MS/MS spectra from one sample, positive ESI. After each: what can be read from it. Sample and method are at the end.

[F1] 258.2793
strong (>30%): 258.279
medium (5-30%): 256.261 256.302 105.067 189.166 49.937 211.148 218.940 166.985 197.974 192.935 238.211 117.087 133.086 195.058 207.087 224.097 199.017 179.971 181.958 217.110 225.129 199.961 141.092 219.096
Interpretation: Best ion formula, uncertain: C16H36NO+. This scan alone may not settle the call. Retention time: 5.4 min.

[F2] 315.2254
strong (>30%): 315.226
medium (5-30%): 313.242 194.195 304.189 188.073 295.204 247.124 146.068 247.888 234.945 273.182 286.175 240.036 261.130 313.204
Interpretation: Best ion formula, uncertain: C14H32N2NaO4+. Another ion of the same compound would help confirm this. Retention time: 7.6 min.

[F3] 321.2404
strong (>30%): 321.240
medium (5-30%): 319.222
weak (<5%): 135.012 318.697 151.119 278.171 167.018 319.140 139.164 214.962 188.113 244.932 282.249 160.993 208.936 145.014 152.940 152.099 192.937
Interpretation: Best ion formula, uncertain: C20H33O3+. This scan alone may not settle the call. Retention time: 7.0 min.

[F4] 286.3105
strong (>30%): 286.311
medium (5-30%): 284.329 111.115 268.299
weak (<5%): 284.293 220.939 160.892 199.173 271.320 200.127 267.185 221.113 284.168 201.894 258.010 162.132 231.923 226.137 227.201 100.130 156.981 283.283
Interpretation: The ion is C18H40NO+. This scan alone may not settle the call. Retention time: 7.0 min.

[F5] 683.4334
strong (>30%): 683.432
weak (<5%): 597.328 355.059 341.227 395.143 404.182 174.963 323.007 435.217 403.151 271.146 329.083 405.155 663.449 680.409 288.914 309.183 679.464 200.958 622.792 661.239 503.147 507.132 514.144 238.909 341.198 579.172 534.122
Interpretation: Best ion formula, uncertain: C35H64NaO11+. Another ion of the same compound would help confirm this. Retention time: 6.2 min.

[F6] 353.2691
strong (>30%): 227.128 [C12H19O4+] 165.092 [C10H13O2+] 121.063 [C8H9O+]
medium (5-30%): 228.129 133.085 139.074 [C8H11O2+] 91.053 [C7H7+] 156.049 166.098 277.982 210.123 219.957 261.217 305.248 [C20H33O2+] 183.106 295.289 351.284 350.297 122.073 164.045 247.208 [C17H27O+] 160.141 209.119 [C12H17O3+] 138.098 187.050 147.080 [C10H11O+] 292.236 165.123
Interpretation: Best ion formula, uncertain: C21H37O4+. Confidence 0.87. Retention time: 6.4 min.

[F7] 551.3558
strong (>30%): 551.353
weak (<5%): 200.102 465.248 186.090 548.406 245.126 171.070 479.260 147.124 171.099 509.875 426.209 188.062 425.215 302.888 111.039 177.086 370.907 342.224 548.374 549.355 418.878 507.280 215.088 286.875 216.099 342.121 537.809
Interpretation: Best ion formula, uncertain: C29H52NaO8+. Another ion of the same compound would help confirm this. Retention time: 6.4 min.

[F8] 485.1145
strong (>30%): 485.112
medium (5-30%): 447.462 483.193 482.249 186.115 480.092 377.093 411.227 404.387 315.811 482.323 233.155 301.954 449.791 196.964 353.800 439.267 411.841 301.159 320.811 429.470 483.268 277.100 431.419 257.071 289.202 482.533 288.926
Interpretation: Best ion formula, uncertain: C23H21F3N2NaO3S+. Another ion of the same compound would help confirm this. Retention time: 7.6 min.

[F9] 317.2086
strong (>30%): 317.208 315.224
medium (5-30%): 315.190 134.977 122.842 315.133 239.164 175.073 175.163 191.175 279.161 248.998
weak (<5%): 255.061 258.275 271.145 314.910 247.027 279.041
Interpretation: Best ion formula, uncertain: C20H29O3+. This scan alone may not settle the call. Retention time: 5.8 min.

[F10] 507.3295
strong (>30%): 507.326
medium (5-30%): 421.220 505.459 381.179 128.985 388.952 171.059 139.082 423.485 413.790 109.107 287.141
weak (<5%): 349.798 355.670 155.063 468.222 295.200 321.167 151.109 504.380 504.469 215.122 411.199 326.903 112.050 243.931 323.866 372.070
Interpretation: Best ion formula, uncertain: C29H47O7+. This scan alone may not settle the call. Retention time: 6.4 min.

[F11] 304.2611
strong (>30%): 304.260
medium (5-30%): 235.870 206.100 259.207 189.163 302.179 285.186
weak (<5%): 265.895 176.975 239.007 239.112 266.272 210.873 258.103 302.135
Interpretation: The ion is C18H35NNaO+. Another ion of the same compound would help confirm this. Retention time: 8.0 min.

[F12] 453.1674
strong (>30%): 239.161 [C14H23O3+] 453.167 [precursor]
medium (5-30%): 240.166 235.125
weak (<5%): 136.085 351.200 378.068 126.130 183.119 297.764 347.814 390.957 90.087 383.914 413.960 385.225 223.142 319.134 222.198 385.147 413.259
Interpretation: Best ion formula, uncertain: C24H30KO6+. Another ion of the same compound would help confirm this. Confidence 0.51. Retention time: 3.8 min.

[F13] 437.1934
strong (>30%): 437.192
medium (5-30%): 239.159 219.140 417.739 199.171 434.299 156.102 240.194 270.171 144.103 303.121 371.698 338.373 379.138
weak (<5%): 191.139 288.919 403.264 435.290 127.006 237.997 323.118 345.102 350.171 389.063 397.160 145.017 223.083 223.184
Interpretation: Best ion formula, uncertain: C24H30NaO6+. Another ion of the same compound would help confirm this. Retention time: 3.7 min.

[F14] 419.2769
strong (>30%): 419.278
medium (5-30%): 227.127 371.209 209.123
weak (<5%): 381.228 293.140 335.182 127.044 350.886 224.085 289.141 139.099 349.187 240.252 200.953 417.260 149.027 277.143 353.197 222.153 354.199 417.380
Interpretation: The ion is C23H40NaO5+. Another ion of the same compound would help confirm this. Retention time: 6.4 min.

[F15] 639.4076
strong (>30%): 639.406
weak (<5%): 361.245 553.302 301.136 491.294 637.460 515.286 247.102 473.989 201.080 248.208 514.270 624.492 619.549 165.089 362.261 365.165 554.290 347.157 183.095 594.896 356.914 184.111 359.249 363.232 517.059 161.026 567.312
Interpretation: Best ion formula, uncertain: C33H60NaO10+. Another ion of the same compound would help confirm this. Retention time: 6.3 min.

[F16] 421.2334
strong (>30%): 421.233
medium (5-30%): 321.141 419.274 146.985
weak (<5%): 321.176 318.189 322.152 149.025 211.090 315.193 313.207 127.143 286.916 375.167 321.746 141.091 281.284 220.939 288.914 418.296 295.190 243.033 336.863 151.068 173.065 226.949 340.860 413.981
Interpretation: [M+Na]+ of C18H39O7P; best candidate, uncertain: Tri(butoxyethyl)phosphate, CCCCOCCOP(=O)(OCCOCCCC)OCCOCCCC. Retention time: 5.7 min.

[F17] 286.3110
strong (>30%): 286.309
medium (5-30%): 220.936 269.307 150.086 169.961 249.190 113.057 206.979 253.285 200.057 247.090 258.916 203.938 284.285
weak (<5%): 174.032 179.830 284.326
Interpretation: Best ion formula, uncertain: C18H40NO+. This scan alone may not settle the call. Retention time: 6.0 min.

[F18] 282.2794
strong (>30%): 282.279 [precursor] 265.251 [C18H33O+]
medium (5-30%): 151.148 [C11H19+] 266.251 [C17H32NO+] 247.242 [C18H31+] 136.124 111.116 [C8H15+] 109.103 198.185 [C12H24NO+] 142.125 240.271 [C16H34N+] 128.109 [C7H14NO+] 97.063 [C6H9O+] 139.153 137.099 149.132 [C11H17+] 153.095 97.100 [C7H13+] 139.123 169.162 100.072 223.240 [C16H31+] 248.248 181.193 [C13H25+] 212.202 [C13H26NO+] 227.231 177.168 185.175
Interpretation: A weak lead: FA 18:1 amide, C18H35NO, [M+H]+. Confidence 0.58. Retention time: 7.9 min.

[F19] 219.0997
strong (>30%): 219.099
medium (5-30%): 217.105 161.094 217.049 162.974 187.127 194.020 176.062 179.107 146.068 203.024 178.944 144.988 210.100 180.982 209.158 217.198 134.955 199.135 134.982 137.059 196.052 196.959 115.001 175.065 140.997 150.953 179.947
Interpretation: The ion is C11H16NaO3+. Another ion of the same compound would help confirm this. Retention time: 2.7 min.

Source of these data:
Organism: Cyanobacteria
Instrument: maXis
Preparation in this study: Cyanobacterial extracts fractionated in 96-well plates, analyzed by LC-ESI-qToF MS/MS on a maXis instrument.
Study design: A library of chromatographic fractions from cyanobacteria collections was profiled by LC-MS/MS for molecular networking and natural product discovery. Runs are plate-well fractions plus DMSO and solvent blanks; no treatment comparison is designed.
Sample metadata: method: LC-ESI-qToF MS/MS, maXis
Dataset: Cyanobacteria
